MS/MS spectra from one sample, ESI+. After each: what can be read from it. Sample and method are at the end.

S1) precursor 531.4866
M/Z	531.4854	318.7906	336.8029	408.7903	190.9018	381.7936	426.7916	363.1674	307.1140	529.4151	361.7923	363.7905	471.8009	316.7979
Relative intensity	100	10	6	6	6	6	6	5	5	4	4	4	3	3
Ion formula C32H64N2NaO2+; adduct and structure open. Another ion of the same compound would help confirm this. tR 10.7 min.

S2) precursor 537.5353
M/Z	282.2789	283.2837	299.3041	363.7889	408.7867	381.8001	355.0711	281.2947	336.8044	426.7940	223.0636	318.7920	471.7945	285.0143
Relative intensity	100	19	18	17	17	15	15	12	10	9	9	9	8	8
ann	C18H36NO+	-	-	-	-	-	-	C18H37N2+	-	-	-	-	-	-
[M+H]+ of C34H68N2O2; a weak lead is N-[2-(hexadecanoylamino)ethyl]hexadecanamide, CCCCCCCCCCCCCCCC(=O)NCCNC(=O)CCCCCCCCCCCCCCC or something close to it. Class: Fatty Acyls. (p = 0.63). tR 10.7 min.
Ranked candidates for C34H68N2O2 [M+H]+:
- 0.63 N-[2-(hexadecanoylamino)ethyl]hexadecanamide, CCCCCCCCCCCCCCCC(=O)NCCNC(=O)CCCCCCCCCCCCCCC
- 0.37 something else

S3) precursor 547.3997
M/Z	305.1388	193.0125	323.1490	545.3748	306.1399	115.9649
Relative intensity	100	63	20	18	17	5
ann	C17H21O5+	C9H5O5+	C17H23O6+	-	-	-
C33H55O6+; most likely C33H54O6 as [M+H]+. No structure assigned. Class: Benzene and substituted derivatives. (p = 0.97). tR 10.7 min.
Ranked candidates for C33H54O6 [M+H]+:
- 0.27 Tris(2-ethylhexyl)trimellitate, CCCCC(CC)COC(=O)c1ccc(C(=O)OCC(CC)CCCC)c(C(=O)OCC(CC)CCCC)c1
- 0.19 trioctyl benzene-1,2,4-tricarboxylate, CCCCCCCCOC(=O)c1ccc(C(=O)OCCCCCCCC)c(C(=O)OCCCCCCCC)c1
- 0.05 tris(6-methylheptyl) benzene-1,2,4-tricarboxylate, CC(C)CCCCCOC(=O)c1ccc(C(=O)OCCCCCC(C)C)c(C(=O)OCCCCCC(C)C)c1
- 0.04 trioctan-2-yl benzene-1,2,4-tricarboxylate, CCCCCCC(C)OC(=O)c1ccc(C(=O)OC(C)CCCCCC)c(C(=O)OC(C)CCCCCC)c1
- 0.45 something else

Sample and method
Species: Acinonyx jubatus
Acquired on: maXis
Preparation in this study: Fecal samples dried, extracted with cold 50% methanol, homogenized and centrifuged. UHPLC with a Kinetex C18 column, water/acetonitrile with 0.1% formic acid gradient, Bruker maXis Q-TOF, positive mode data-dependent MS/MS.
Sample: material: feces; treatment: diet transition phase 2; extract: 50% methanol; method: C18 UHPLC, maXis Q-TOF, positive mode
Dataset: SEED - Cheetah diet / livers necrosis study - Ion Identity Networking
